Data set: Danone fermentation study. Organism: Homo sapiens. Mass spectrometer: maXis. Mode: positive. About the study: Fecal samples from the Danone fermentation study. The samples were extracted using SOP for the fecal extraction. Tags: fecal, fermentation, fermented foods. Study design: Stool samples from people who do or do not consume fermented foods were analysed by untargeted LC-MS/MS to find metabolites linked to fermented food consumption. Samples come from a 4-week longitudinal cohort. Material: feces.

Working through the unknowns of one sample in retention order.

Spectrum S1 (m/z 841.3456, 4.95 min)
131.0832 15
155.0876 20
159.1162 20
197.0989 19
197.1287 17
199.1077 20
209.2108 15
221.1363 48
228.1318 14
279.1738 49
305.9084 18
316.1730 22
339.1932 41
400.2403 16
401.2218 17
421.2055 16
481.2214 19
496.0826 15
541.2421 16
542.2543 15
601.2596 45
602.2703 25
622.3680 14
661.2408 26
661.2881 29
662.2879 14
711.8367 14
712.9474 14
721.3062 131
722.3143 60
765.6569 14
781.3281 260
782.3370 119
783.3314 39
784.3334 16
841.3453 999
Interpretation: Best ion formula, uncertain: C38H58NaO19+. A better scan would help confirm this. Confidence 0.81.
Peaks:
  841.3453 C38H58NaO19+ precursor
  782.3370 C38H54O17+•
  601.2596 C30H42NaO11+
  541.2421 C28H38NaO9+
  481.2214 C26H34NaO7+
  279.1738 C20H23O+
  159.1162 C12H15+

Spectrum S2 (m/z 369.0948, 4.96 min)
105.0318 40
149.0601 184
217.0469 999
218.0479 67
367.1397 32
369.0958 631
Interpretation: Best ion formula, uncertain: C18H18NaO7+. A better scan would help confirm this. Confidence 0.81.
Peaks:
  369.0958 C18H18NaO7+ precursor
  217.0469 C10H10NaO4+ loss of C8H8O3
  149.0601 C9H9O2+

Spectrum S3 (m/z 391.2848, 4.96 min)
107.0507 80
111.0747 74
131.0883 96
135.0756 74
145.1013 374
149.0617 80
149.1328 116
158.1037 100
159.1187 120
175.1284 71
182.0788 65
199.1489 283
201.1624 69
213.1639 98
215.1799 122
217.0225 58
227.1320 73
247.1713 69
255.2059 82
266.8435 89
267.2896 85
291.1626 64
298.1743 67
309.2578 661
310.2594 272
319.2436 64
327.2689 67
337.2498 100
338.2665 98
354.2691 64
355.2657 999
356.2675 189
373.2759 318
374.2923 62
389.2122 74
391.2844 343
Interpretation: Composition C24H39O4+; not identified further. A better scan would help confirm this.

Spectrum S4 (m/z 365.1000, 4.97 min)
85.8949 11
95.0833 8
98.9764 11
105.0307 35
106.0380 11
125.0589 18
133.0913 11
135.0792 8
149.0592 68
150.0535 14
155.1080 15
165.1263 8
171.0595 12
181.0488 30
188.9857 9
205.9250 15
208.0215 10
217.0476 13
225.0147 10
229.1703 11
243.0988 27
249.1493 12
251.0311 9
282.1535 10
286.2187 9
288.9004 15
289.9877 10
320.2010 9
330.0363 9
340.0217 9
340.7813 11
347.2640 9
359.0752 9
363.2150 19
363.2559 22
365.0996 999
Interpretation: Best ion formula, uncertain: C19H18NaO6+.

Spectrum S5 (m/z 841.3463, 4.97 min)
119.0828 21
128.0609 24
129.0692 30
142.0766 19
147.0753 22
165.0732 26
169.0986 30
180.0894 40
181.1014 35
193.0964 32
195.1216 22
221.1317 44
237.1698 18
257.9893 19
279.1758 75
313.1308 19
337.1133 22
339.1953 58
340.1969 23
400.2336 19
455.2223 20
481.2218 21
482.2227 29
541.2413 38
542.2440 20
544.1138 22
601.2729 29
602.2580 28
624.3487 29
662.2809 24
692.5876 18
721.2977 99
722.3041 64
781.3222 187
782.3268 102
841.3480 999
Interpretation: Best ion formula, uncertain: C38H58NaO19+. A better scan would help confirm this. Confidence 0.81.
Peaks:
  841.3480 C38H58NaO19+ precursor
  781.3222 C36H54NaO17+ loss of C2H4O2
  662.2809 C30H46O16+•
  602.2580 C28H42O14+•
  601.2729 C25H45O16+
  541.2413 C28H38NaO9+
  481.2218 C26H34NaO7+
  339.1953 C22H27O3+
  337.1133 C13H21O10+
  237.1698 C11H25O5+
  221.1317 C17H17+
  195.1216 C8H19O5+
  181.1014 C14H13+
  142.0766 C11H10+•
  129.0692 C10H9+
  128.0609 C10H8+•

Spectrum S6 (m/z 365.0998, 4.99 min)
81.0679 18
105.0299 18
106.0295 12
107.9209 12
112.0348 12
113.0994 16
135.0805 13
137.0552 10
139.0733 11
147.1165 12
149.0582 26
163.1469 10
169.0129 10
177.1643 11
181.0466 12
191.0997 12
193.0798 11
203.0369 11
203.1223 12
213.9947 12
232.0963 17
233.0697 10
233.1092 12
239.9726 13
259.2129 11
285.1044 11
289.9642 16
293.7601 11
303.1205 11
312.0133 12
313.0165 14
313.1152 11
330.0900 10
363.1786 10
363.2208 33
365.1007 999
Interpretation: Best ion formula, uncertain: C19H18NaO6+. A better scan would help confirm this.

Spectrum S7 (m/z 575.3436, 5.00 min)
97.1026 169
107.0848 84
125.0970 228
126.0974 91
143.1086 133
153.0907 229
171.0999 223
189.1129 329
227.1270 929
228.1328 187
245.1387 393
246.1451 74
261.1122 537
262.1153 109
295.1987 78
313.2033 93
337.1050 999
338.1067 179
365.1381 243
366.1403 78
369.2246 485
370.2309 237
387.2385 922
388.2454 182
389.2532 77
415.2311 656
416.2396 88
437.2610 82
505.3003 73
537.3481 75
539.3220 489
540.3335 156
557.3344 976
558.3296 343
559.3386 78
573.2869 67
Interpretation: Composition C29H51O11+; not identified further. Confidence 0.98.
Peaks:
  557.3344 C29H49O10+ loss of H2O
  539.3220 C29H47O9+ loss of 2 H2O
  505.3003 C25H45O10+ loss of C4H6O
  415.2311 C21H35O8+ loss of C8H16O3
  389.2532 C20H37O7+ loss of C9H14O4
  387.2385 C20H35O7+ loss of C9H16O4
  369.2246 C20H33O6+
  261.1122 C15H17O4+
  245.1387 C12H21O5+
  227.1270 C12H19O4+
  189.1129 C9H17O4+
  153.0907 C9H13O2+
  107.0848 C8H11+

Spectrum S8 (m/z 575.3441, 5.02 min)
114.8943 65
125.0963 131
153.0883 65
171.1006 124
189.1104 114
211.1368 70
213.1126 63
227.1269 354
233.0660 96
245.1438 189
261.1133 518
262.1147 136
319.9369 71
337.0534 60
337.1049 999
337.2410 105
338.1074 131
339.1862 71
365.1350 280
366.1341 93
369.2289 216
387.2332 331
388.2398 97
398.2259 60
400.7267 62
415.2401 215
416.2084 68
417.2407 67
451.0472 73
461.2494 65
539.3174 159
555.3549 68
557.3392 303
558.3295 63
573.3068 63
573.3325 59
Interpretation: Best ion formula, uncertain: C29H51O11+. A better scan would help confirm this. Much of the strong signal is not assigned to this ion.

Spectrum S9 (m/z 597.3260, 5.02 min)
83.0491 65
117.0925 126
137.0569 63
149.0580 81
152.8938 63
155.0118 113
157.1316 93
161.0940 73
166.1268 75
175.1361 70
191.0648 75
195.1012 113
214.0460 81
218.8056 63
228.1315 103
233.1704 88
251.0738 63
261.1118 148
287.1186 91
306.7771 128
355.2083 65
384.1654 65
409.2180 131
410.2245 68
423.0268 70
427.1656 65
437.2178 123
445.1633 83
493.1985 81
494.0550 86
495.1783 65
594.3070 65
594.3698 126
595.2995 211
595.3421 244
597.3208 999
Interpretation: Composition C29H50NaO11+; not identified further. A better scan would help confirm this.

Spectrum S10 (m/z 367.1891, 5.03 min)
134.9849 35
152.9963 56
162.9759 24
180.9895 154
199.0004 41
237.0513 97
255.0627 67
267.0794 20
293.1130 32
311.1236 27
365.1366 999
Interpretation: Best ion formula, uncertain: C16H32O7P+. A better scan would help confirm this. Much of the strong signal is not assigned to this ion.

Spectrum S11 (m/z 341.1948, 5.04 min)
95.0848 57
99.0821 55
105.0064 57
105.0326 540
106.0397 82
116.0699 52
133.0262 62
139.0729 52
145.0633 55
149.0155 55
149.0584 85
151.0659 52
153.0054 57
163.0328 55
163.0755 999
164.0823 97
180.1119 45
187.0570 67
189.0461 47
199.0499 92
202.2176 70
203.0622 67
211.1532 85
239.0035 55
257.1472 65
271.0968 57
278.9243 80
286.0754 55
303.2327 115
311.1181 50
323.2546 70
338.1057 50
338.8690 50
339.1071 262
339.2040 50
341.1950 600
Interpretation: Best ion formula, uncertain: C18H29O6+. A better scan would help confirm this. Confidence 0.67.
Peaks:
  341.1950 C18H29O6+ precursor
  163.0755 C10H11O2+ loss of C8H18O4
  105.0326 C7H5O+
  95.0848 C7H11+

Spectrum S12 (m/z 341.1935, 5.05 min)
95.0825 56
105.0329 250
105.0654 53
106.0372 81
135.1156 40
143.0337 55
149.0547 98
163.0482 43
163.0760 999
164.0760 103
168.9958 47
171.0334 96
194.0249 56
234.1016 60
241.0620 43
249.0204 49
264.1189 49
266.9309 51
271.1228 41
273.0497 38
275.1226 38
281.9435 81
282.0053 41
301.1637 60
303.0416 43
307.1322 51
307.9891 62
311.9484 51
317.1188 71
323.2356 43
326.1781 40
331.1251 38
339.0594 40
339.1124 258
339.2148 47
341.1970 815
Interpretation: Best ion formula, uncertain: C18H29O6+. A better scan would help confirm this. Confidence 0.60.
Peaks:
  341.1970 C18H29O6+ precursor
  301.1637 C15H25O6+ loss of C3H4
  163.0760 C10H11O2+ loss of C8H18O4
  143.0337 C6H7O4+ loss of C12H22O2
  105.0329 C7H5O+

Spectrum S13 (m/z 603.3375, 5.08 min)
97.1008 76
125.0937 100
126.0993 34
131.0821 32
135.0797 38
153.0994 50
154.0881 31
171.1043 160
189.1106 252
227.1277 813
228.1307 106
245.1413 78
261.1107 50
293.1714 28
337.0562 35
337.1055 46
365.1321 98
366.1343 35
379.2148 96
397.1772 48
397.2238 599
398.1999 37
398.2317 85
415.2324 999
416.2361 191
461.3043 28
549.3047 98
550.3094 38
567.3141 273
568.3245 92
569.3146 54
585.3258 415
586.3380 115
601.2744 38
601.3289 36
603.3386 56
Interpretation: Best ion formula, uncertain: C30H51O12+.
Peaks:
  603.3386 C30H51O12+ precursor
  585.3258 C30H49O11+ loss of H2O
  567.3141 C30H47O10+ loss of 2 H2O
  549.3047 C30H45O9+ loss of 3 H2O
  415.2324 C21H35O8+ loss of C9H16O4
  397.2238 C21H33O7+
  261.1107 C15H17O4+
  227.1277 C12H19O4+
  97.1008 C7H13+

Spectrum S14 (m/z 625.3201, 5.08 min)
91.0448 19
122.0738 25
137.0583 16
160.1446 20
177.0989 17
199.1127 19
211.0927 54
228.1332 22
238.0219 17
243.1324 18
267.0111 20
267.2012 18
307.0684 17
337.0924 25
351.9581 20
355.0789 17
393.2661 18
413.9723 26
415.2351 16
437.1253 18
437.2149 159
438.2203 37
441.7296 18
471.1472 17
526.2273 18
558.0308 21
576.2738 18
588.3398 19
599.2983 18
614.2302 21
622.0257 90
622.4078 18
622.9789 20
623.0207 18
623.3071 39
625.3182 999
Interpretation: Best ion formula, uncertain: C30H50NaO12+. A better scan would help confirm this.

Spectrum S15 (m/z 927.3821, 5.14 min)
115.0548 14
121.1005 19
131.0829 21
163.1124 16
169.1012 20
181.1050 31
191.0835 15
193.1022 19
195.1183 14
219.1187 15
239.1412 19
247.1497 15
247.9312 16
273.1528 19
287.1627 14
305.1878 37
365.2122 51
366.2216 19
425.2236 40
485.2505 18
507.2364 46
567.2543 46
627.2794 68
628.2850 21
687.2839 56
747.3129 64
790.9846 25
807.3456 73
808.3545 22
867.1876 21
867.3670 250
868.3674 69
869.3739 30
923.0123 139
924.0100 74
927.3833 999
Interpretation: Fragments with one fitting formula: 169.1012 C13H13+, 163.1124 C11H15O+, 121.1005 C9H13+, 115.0548 C9H7+.

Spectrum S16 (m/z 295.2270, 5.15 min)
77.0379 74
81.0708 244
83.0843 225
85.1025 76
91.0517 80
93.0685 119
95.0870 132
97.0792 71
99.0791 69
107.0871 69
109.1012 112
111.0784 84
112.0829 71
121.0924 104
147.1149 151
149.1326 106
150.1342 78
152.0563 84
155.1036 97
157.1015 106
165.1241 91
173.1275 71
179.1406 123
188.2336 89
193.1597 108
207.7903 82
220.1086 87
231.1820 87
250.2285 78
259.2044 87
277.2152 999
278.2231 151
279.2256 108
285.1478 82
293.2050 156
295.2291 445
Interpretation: Tentatively the lipid FA 18:2;O2 (C18H32O4, [M+H-H2O]+). Confidence 0.57.
Peaks:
  295.2291 C18H31O3+ precursor
  278.2231 C18H30O2+•
  277.2152 C18H29O2+ loss of H2O
  259.2044 C18H27O+ loss of 2 H2O
  157.1015 C12H13+ loss of C6H18O3
  149.1326 C11H17+ loss of C7H14O3
  109.1012 C8H13+ loss of C10H18O3
  77.0379 C6H5+
